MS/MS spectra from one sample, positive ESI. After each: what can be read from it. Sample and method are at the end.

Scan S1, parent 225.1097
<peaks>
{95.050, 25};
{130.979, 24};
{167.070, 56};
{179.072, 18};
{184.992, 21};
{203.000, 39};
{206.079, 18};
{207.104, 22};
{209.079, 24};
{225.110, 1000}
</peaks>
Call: Best ion formula, uncertain: C10H18NaO4+. This scan alone may not settle the call. Retention 0.8 min.

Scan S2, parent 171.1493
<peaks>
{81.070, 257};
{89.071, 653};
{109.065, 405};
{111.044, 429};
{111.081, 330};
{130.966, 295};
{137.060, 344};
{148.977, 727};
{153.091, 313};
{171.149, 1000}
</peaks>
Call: Ion formula C9H19N2O+; adduct and structure open. This scan alone may not settle the call. Some main peaks are unassigned, so the spectrum may be mixed. Retention 0.8 min.

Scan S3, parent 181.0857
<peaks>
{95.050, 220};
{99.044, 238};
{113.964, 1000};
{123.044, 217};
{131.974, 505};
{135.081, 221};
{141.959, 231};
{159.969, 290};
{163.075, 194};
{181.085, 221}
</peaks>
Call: Best ion formula, uncertain: C10H13O3+. Some main peaks are unassigned, so the spectrum may be mixed. Retention 0.8 min.

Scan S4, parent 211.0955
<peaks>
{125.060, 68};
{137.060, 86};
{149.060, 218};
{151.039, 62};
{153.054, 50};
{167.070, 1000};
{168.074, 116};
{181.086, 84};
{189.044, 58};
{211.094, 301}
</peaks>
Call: Best ion formula, uncertain: C11H15O4+. This scan alone may not settle the call. Retention 0.8 min.
Peak formulas, by exact mass: m/z 125.060 C7H9O2+ loss of C4H6O2; m/z 137.060 C8H9O2+ loss of C3H6O2; m/z 149.060 C9H9O2+ loss of C2H6O2; m/z 151.039 C8H7O3+ loss of C3H8O; m/z 153.054 C8H9O3+ loss of C3H6O; m/z 167.070 C9H11O3+ loss of C2H4O; m/z 181.086 C10H13O3+ loss of CH2O

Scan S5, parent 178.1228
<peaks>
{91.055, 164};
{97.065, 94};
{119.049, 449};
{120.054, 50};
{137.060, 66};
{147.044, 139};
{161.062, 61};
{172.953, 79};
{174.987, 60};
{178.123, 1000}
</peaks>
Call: Best ion formula, uncertain: C11H16NO+. Retention 0.9 min.
Peak formulas, by exact mass: m/z 91.055 C7H7+ loss of C4H9NO; m/z 97.065 C6H9O+ loss of C5H7N; m/z 119.049 C8H7O+ loss of C3H9N; m/z 178.123 C11H16NO+ precursor

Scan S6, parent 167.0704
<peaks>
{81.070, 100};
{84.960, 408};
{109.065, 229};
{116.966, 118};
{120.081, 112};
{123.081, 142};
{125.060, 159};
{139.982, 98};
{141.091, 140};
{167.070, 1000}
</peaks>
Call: Neutral losses: C2H2O to 125.060, C3H2O3 to 81.070. Low-mass fragments fit 125.060 C7H9O2+, 109.065 C7H9O+, 81.070 C6H9+. No confident formula. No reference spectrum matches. Retention 0.9 min.

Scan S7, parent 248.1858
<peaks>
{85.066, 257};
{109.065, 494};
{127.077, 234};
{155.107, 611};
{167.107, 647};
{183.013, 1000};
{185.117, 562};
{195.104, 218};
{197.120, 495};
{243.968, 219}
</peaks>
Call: C12H26NO4+; most likely C12H22O4 as [M+NH4]+. No structure assigned. Retention 0.9 min.

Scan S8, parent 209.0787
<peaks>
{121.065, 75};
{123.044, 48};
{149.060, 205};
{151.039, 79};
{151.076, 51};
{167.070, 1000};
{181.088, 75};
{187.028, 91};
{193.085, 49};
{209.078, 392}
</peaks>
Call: C9H14NaO4+; most likely C9H14O4 as [M+Na]+. No structure assigned. This scan alone may not settle the call. Retention 0.9 min.
Peak formulas, by exact mass: m/z 121.065 C8H9O+ loss of CH5NaO3; m/z 123.044 C7H7O2+ loss of C2H7NaO2; m/z 149.060 C9H9O2+ loss of H5NaO2; m/z 151.076 C9H11O2+ loss of H3NaO2; m/z 167.070 C9H11O3+ loss of H3NaO; m/z 209.078 C9H14NaO4+ precursor

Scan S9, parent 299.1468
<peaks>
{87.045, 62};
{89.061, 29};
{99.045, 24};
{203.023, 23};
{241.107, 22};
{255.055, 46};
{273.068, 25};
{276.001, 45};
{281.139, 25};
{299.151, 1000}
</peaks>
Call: No confident formula. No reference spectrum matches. Retention 0.9 min.

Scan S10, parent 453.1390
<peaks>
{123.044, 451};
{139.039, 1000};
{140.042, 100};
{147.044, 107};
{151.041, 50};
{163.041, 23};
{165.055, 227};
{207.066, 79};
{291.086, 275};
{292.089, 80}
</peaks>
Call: Tentatively Catechin 7-O-glucopyranoside, OCC1OC(Oc2cc(O)c3c(c2)OC(c2ccc(O)c(O)c2)C(O)C3)C(O)C(O)C1O or a related isomer (C21H24O11, [M+H]+). Class: Flavonoids. Retention 0.9 min.
Chance of each structure for C21H24O11 [M+H]+: 50% Catechin 7-O-glucopyranoside, OCC1OC(Oc2cc(O)c3c(c2)OC(c2ccc(O)c(O)c2)C(O)C3)C(O)C(O)C1O; 17% Catechin-5-O-glucoside, OCC1OC(Oc2cc(O)cc3c2CC(O)C(c2ccc(O)c(O)c2)O3)C(O)C(O)C1O; 7% Catechin 4'-O-glucopyranoside, OCC1OC(Oc2ccc(C3Oc4cc(O)cc(O)c4CC3O)cc2O)C(O)C(O)C1O; 5% Catechin 3'-glucoside, OCC1OC(Oc2cc(C3Oc4cc(O)cc(O)c4CC3O)ccc2O)C(O)C(O)C1O; 21% none of these
Peak formulas, by exact mass: m/z 123.044 C7H7O2+; m/z 139.039 C7H7O3+; m/z 147.044 C9H7O2+; m/z 165.055 C9H9O3+; m/z 207.066 C11H11O4+; m/z 291.086 C15H15O6+ loss of C6H10O5

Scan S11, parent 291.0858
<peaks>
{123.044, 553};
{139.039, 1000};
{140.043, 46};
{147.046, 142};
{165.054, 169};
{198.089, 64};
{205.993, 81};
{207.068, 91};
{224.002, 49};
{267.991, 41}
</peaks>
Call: [M+H]+ of C15H14O6; probably epicatechin, Oc1cc(O)c2c(c1)OC(c1ccc(O)c(O)c1)C(O)C2 or a near isomer. Retention 0.9 min.
Chance of each structure for C15H14O6 [M+H]+: 42% epicatechin, Oc1cc(O)c2c(c1)OC(c1ccc(O)c(O)c1)C(O)C2; 3% Oc1cc(O)c(CC2OC2c2ccc(O)c(O)c2)c(O)c1; 55% none of these
Peak formulas, by exact mass: m/z 123.044 C7H7O2+ loss of C8H8O4; m/z 139.039 C7H7O3+ loss of C8H8O3; m/z 165.054 C9H9O3+ loss of C6H6O3

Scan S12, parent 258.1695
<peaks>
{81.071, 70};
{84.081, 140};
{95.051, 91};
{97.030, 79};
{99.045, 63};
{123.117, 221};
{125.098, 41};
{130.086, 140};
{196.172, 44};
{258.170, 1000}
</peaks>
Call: Best ion formula, uncertain: C13H24NO4+. This scan alone may not settle the call. Retention 0.9 min.
Peak formulas, by exact mass: m/z 81.071 C6H9+ loss of C7H15NO4; m/z 84.081 C5H10N+ loss of C8H14O4; m/z 99.045 C5H7O2+ loss of C8H17NO2; m/z 123.117 C9H15+ loss of C4H9NO4; m/z 130.086 C6H12NO2+ loss of C7H12O2; m/z 258.170 C13H24NO4+ precursor

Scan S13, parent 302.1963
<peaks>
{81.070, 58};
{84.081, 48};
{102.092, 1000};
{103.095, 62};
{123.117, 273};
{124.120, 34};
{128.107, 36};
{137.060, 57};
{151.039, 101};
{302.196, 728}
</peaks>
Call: [M+H]+ of C15H27NO5, probably CC1(C)CC(OC(=O)CCC(=O)O)CC(C)(C)N1CCO. Retention 0.9 min.
Chance of each structure for C15H27NO5 [M+H]+: 71% CC1(C)CC(OC(=O)CCC(=O)O)CC(C)(C)N1CCO; 29% none of these
Peak formulas, by exact mass: m/z 81.070 C6H9+; m/z 84.081 C5H10N+ tetrahydropyridinium (piperidine type); m/z 102.092 C5H12NO+; m/z 123.117 C9H15+ loss of C6H13NO5; m/z 137.060 C8H9O2+ loss of C7H19NO3; m/z 151.039 C8H7O3+ loss of C7H21NO2; m/z 302.196 C15H28NO5+ precursor

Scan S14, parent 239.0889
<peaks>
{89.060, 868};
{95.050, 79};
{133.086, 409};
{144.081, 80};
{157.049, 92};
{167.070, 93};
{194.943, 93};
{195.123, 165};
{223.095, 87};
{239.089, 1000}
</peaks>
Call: Best ion formula, uncertain: C10H16NaO5+. This ion alone may not settle the call. Retention 0.9 min.
Peak formulas, by exact mass: m/z 89.060 C4H9O2+ loss of C6H7NaO3; m/z 133.086 C6H13O3+ loss of C4H3NaO2; m/z 157.049 C7H9O4+ loss of C3H7NaO; m/z 167.070 C9H11O3+ loss of CH5NaO2; m/z 239.089 C10H16NaO5+ precursor

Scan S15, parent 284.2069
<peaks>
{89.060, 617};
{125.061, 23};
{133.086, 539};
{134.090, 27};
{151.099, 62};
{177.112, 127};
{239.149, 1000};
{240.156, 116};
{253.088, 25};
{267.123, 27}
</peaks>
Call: [M+NH4]+ of C12H26O6; best candidate, uncertain: 3,6,9,12,15-Pentaoxaheptadecan-1-ol, CCOCCOCCOCCOCCOCCO. Retention 0.9 min.
Chance of each structure for C12H26O6 [M+NH4]+: 54% 3,6,9,12,15-Pentaoxaheptadecan-1-ol, CCOCCOCCOCCOCCOCCO; 46% none of these
Peak formulas, by exact mass: m/z 89.060 C4H9O2+ loss of C8H21NO4; m/z 133.086 C6H13O3+ loss of C6H17NO3; m/z 239.149 C10H23O6+ loss of C2H7N

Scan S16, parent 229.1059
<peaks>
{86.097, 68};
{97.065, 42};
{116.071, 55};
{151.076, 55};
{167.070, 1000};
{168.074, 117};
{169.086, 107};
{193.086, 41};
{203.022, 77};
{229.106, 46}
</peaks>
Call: C11H17O5+; most likely C11H16O5 as [M+H]+. No structure assigned. This scan alone may not settle the call. Retention 0.9 min.
Peak formulas, by exact mass: m/z 97.065 C6H9O+ loss of C5H8O4; m/z 151.076 C9H11O2+ loss of C2H6O3; m/z 167.070 C9H11O3+ loss of C2H6O2; m/z 169.086 C9H13O3+ loss of C2H4O2; m/z 193.086 C11H13O3+ loss of 2 H2O; m/z 229.106 C11H17O5+ precursor

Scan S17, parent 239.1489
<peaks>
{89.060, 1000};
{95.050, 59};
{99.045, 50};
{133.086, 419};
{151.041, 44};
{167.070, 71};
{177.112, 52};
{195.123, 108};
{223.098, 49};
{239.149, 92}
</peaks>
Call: Tentatively pentaethylene glycol, OCCOCCOCCOCCOCCO or a related isomer (C10H22O6, [M+H]+). This scan alone may not settle the call. Retention 0.9 min.
Chance of each structure for C10H22O6 [M+H]+: 46% pentaethylene glycol, OCCOCCOCCOCCOCCO; 54% none of these
Peak formulas, by exact mass: m/z 89.060 C4H9O2+ loss of C6H14O4; m/z 95.050 C6H7O+ loss of C4H16O5; m/z 99.045 C5H7O2+ loss of C5H16O4; m/z 133.086 C6H13O3+ loss of C4H10O3; m/z 177.112 C8H17O4+ loss of C2H6O2; m/z 195.123 C8H19O5+ loss of C2H4O; m/z 239.149 C10H23O6+ precursor

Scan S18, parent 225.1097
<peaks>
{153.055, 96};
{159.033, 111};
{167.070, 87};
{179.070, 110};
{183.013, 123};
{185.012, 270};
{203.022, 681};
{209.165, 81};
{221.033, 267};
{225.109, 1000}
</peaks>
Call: C10H18NaO4+; most likely C10H18O4 as [M+Na]+. No structure assigned. Some main peaks are unassigned, so the spectrum may be mixed. Retention 0.9 min.

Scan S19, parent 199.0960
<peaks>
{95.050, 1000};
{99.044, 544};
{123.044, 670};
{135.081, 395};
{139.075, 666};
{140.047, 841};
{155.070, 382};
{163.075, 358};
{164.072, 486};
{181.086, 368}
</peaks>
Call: C10H15O4+; most likely C10H14O4 as [M+H]+. No structure assigned. This scan alone may not settle the call. Retention 0.9 min.
Peak formulas, by exact mass: m/z 95.050 C6H7O+ loss of C4H8O3; m/z 99.044 C5H7O2+ loss of C5H8O2; m/z 123.044 C7H7O2+ loss of C3H8O2; m/z 139.075 C8H11O2+ loss of C2H4O2; m/z 140.047 C7H8O3+•; m/z 155.070 C8H11O3+ loss of C2H4O; m/z 163.075 C10H11O2+ loss of 2 H2O; m/z 181.086 C10H13O3+ loss of H2O

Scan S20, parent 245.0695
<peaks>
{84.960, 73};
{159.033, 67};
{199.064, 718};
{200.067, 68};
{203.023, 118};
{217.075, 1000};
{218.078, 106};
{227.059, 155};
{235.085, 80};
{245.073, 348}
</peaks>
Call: Likely metal adduct ion. This scan alone may not settle the call. Retention 0.9 min.

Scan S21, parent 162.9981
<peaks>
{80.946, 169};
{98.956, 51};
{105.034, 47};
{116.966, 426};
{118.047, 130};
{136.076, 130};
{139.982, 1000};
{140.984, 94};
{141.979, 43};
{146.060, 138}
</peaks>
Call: Likely inorganic or metal-containing ion. Retention 0.9 min.

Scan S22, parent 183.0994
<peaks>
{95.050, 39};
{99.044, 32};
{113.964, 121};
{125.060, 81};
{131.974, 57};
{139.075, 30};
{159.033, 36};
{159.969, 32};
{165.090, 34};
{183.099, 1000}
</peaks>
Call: Ion formula C6H11N6O+; adduct and structure open. Possibly formed in the source. Retention 0.9 min.

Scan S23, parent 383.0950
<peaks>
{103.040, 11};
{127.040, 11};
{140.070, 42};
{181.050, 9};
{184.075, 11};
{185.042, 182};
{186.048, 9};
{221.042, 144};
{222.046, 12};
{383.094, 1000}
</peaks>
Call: [M+Na]+ of C15H20O10; probably COc1cc(C(=O)OC2OC(CO)C(O)C(O)C2O)cc(O)c1OC or a near isomer. Retention 1.0 min.
Chance of each structure for C15H20O10 [M+Na]+: 11% Benzoic acid + 1O, 2MeO, O-Hex, COc1cc(C(=O)OC2OC(CO)C(O)C(O)C2O)cc(OC)c1O; 10% Glucosyringic acid, COc1cc(C(=O)O)cc(OC)c1OC1OC(CO)C(O)C(O)C1O; 6% COc1cc(C(=O)OC2OC(CO)C(O)C(O)C2O)cc(O)c1OC; 73% none of these
Peak formulas, by exact mass: m/z 103.040 C4H7O3+; m/z 127.040 C6H7O3+; m/z 181.050 C9H9O4+; m/z 185.042 C6H10NaO5+ loss of C9H10O5; m/z 221.042 C9H10NaO5+ loss of C6H10O5; m/z 383.094 C15H20NaO10+ precursor

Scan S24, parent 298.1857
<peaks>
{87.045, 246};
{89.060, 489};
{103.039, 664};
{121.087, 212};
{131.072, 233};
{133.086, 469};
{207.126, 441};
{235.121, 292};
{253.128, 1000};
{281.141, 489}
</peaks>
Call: Best ion formula, uncertain: C12H28NO7+. This scan alone may not settle the call. Retention 1.0 min.
Peak formulas, by exact mass: m/z 87.045 C4H7O2+; m/z 89.060 C4H9O2+; m/z 103.039 C4H7O3+ loss of C8H21NO4; m/z 133.086 C6H13O3+ loss of C6H15NO4; m/z 207.126 C12H17NO2+•; m/z 253.128 C10H21O7+ loss of C2H7N

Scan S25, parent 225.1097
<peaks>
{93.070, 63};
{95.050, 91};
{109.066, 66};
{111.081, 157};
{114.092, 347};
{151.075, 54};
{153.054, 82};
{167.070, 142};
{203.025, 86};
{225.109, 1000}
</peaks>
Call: Best ion formula, uncertain: C10H18NaO4+. Retention 1.0 min.

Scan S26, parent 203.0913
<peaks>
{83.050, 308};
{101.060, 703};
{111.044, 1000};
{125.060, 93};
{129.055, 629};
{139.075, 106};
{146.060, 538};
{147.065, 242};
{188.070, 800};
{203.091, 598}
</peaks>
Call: Best ion formula, uncertain: C9H15O5+. Retention 1.0 min.
Peak formulas, by exact mass: m/z 83.050 C5H7O+ loss of C4H8O4; m/z 101.060 C5H9O2+ loss of C4H6O3; m/z 111.044 C6H7O2+ loss of C3H8O3; m/z 125.060 C7H9O2+ loss of C2H6O3; m/z 129.055 C6H9O3+ loss of C3H6O2; m/z 139.075 C8H11O2+ loss of CH2O2 + H2O; m/z 203.091 C9H15O5+ precursor

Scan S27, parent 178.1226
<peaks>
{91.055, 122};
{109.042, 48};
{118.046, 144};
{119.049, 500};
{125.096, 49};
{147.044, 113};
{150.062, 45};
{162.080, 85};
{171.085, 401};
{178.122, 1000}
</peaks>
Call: Best ion formula, uncertain: C11H16NO+. Retention 1.0 min.

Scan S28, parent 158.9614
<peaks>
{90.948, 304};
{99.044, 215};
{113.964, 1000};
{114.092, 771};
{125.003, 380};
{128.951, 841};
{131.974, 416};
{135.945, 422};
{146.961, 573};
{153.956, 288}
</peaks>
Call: Likely inorganic or metal-containing ion. Retention 1.1 min.

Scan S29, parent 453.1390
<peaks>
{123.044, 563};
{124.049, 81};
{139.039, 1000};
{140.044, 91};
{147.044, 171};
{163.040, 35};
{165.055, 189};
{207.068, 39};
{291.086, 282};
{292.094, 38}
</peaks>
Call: Tentatively Catechin 7-O-glucopyranoside, OCC1OC(Oc2cc(O)c3c(c2)OC(c2ccc(O)c(O)c2)C(O)C3)C(O)C(O)C1O or a related isomer (C21H24O11, [M+H]+). Class: Flavonoids. Retention 1.1 min.
Chance of each structure for C21H24O11 [M+H]+: 50% Catechin 7-O-glucopyranoside, OCC1OC(Oc2cc(O)c3c(c2)OC(c2ccc(O)c(O)c2)C(O)C3)C(O)C(O)C1O; 17% Catechin-5-O-glucoside, OCC1OC(Oc2cc(O)cc3c2CC(O)C(c2ccc(O)c(O)c2)O3)C(O)C(O)C1O; 7% Catechin 4'-O-glucopyranoside, OCC1OC(Oc2ccc(C3Oc4cc(O)cc(O)c4CC3O)cc2O)C(O)C(O)C1O; 5% Catechin 3'-glucoside, OCC1OC(Oc2cc(C3Oc4cc(O)cc(O)c4CC3O)ccc2O)C(O)C(O)C1O; 21% none of these
Peak formulas, by exact mass: m/z 123.044 C7H7O2+; m/z 139.039 C7H7O3+; m/z 147.044 C9H7O2+; m/z 165.055 C9H9O3+; m/z 291.086 C15H15O6+ loss of C6H10O5

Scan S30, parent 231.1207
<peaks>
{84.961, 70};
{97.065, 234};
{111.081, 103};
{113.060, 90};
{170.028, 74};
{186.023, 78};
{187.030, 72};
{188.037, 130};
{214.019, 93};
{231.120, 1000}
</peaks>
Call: Best ion formula, uncertain: C9H20NaO5+. This ion alone may not settle the call. Retention 1.1 min.

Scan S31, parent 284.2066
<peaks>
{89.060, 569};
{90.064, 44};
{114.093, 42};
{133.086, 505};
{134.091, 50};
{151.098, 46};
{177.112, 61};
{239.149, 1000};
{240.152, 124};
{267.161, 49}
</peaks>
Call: [M+NH4]+ of C12H26O6; best candidate, uncertain: 3,6,9,12,15-Pentaoxaheptadecan-1-ol, CCOCCOCCOCCOCCOCCO. Retention 1.1 min.
Chance of each structure for C12H26O6 [M+NH4]+: 54% 3,6,9,12,15-Pentaoxaheptadecan-1-ol, CCOCCOCCOCCOCCOCCO; 46% none of these
Peak formulas, by exact mass: m/z 89.060 C4H9O2+ loss of C8H21NO4; m/z 133.086 C6H13O3+ loss of C6H17NO3; m/z 239.149 C10H23O6+ loss of C2H7N

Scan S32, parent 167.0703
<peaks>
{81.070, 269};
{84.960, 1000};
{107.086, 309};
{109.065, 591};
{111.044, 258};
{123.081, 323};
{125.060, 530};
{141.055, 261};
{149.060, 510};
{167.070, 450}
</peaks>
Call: C9H11O3+; most likely C9H10O3 as [M+H]+. No structure assigned. Retention 1.1 min.
Chance of each structure for C9H10O3 [M+H]+: 6% 3-phenyllactic acid, O=C(O)C(O)Cc1ccccc1; 4% 3-[5-(hydroxymethyl)furan-2-yl]-2-methylprop-2-enal, CC(C=O)=Cc1ccc(CO)o1; 90% none of these
Peak formulas, by exact mass: m/z 81.070 C6H9+ loss of C3H2O3; m/z 109.065 C7H9O+ loss of C2H2O2; m/z 111.044 C6H7O2+ loss of C3H4O; m/z 125.060 C7H9O2+ loss of C2H2O; m/z 141.055 C7H9O3+ loss of C2H2; m/z 149.060 C9H9O2+ loss of H2O; m/z 167.070 C9H11O3+ precursor

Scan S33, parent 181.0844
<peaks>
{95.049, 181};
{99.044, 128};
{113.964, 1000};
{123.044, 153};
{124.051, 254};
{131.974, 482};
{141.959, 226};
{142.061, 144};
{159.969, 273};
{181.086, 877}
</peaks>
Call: Low-mass fragments fit 142.061 C5H8N3O2+, 124.051 C5H6N3O+, 123.044 C7H7O2+, 99.044 C5H7O2+, 95.049 C6H7O+. No confident formula. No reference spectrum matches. Retention 1.1 min.

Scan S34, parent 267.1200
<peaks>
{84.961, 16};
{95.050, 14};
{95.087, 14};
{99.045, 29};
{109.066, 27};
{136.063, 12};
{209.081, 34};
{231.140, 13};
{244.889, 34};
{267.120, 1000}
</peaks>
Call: Low-mass fragments fit 95.050 C6H7O+. No confident formula. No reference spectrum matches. Retention 1.1 min.

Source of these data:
Source given for the study: environmental samples
Instrument: Q Exactive
Study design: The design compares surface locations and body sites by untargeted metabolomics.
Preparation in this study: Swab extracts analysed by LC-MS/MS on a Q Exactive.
Material: car surface swab
Area: passenger
Data set: MS Human habitat Group 3
